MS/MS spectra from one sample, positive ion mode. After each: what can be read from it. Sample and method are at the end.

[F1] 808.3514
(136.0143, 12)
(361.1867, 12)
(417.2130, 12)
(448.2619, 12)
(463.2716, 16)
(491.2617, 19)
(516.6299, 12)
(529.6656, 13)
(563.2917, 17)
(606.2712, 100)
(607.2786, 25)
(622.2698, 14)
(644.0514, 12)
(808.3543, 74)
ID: Likely formula C40H53N7O7S2 ([M+H]+, ion C40H54N7O7S2+). Observed at 4.1 min.
Chance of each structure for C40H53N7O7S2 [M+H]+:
CN(Cc1csc(C(C)(O)CO)n1)C(=O)NC(CCN1CCOCC1)C(=O)NC(CCC(Cc1ccccc1)NC(=O)OCc1cncs1)Cc1ccccc1 (in silico) (0.11)
not listed (0.89)

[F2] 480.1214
(262.0238, 9)
(264.1273, 11)
(289.0218, 8) <C13H7NO7+•>
(332.0482, 14)
(360.0449, 36) <C18H12ClFNO4+>
(361.0454, 18) <C18H14ClO6+>
(378.0514, 44)
(379.0486, 14)
(380.0464, 16) <C21H12ClFNO3+>
(438.6607, 9)
(462.1114, 14) <C23H22ClFNO6+ (H2O lost)>
(463.1038, 10)
(464.1192, 13)
(480.1212, 100) <C23H24ClFNO7+ precursor>
ID: Tentative composition C23H24ClFNO7+. Observed at 4.3 min.
Chance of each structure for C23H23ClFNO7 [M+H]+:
COc1cc2c(cc1C(O)c1cccc(Cl)c1F)c(=O)c(C(=O)O)cn2C(CO)C(C)CO (0.08)
COc1cc2c(cc1Cc1ccc(O)c(Cl)c1F)c(=O)c(C(=O)O)cn2C(O)(CO)C(C)C (in silico) (0.05)
COc1cc2c(cc1Cc1ccc(O)c(Cl)c1F)c(=O)c(C(=O)O)cn2C(CO)C(C)CO (in silico) (0.03)
not listed (0.84)

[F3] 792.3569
(117.0691, 7) <C9H9+>
(187.0892, 6) <C8H15N2OS+>
(361.1929, 6)
(446.2415, 17)
(448.2580, 10)
(463.2698, 7)
(491.2650, 10)
(545.2656, 11)
(562.2795, 14)
(606.1958, 6)
(606.2739, 100)
(607.2764, 40)
(608.2810, 15)
(792.3576, 99) <C40H54N7O6S2+ precursor>
ID: Tentatively CN(Cc1csc(C(C)(C)O)n1)C(=O)NC(CCN1CCOCC1)C(=O)NC(CCC(Cc1ccccc1)NC(=O)OCc1cncs1)Cc1ccccc1 (C40H53N7O6S2, [M+H]+). Observed at 4.3 min.
Chance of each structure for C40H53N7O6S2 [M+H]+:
CN(Cc1csc(C(C)(C)O)n1)C(=O)NC(CCN1CCOCC1)C(=O)NC(CCC(Cc1ccccc1)NC(=O)OCc1cncs1)Cc1ccccc1 (0.59)
CC(CO)c1nc(CN(C)C(=O)NC(CCN2CCOCC2)C(=O)NC(CCC(Cc2ccccc2)NC(=O)OCc2cncs2)Cc2ccccc2)cs1 (in silico) (0.04)
not listed (0.37)

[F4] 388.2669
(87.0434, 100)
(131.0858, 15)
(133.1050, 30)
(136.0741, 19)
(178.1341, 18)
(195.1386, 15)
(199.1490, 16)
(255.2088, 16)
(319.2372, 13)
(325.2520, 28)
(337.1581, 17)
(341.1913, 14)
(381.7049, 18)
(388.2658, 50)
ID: By mass alone: 131.0858 C10H11+, 87.0434 C4H7O2+. Observed at 4.6 min.

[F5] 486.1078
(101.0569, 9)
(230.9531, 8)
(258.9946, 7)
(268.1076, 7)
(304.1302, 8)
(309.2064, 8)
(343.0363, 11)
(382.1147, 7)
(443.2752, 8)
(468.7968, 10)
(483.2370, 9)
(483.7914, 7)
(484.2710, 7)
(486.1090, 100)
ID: The ion is C23H23ClFNNaO6+. This ion alone may not settle the call. Observed at 4.8 min.

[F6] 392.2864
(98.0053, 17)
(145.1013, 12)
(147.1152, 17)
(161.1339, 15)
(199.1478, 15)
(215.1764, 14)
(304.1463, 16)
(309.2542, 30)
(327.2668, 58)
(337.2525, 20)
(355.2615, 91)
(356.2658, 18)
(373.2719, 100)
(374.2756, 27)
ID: The ion is C24H39O4+. What was isolated is the M+1 isotope of that ion. Observed at 4.9 min.

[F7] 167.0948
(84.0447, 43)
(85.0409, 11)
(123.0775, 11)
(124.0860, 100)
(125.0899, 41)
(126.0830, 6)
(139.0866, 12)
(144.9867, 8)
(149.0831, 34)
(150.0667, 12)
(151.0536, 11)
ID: Mass differences fit H2O to 149.0831. By mass alone: 84.0447 C4H6NO+. Often a marker: 84.0447 (glutamate or glutamine fragment); isomers are possible. Observed at 9.2 min.

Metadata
Organism: Homo sapiens
Acquired on: maXis impact HD
Preparation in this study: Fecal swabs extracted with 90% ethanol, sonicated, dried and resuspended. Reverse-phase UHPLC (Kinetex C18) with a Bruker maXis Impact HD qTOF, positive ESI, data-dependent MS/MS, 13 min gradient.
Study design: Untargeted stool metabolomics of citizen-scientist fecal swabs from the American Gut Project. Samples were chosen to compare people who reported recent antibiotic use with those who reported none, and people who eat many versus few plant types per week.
Extract: 90% ethanol-water
Material: stool (fecal swab)
Method: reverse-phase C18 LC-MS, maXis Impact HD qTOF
Title: American Gut Phase 1 - Metabolomics
Keywords: human, stool, fecal, metabolome
Accession: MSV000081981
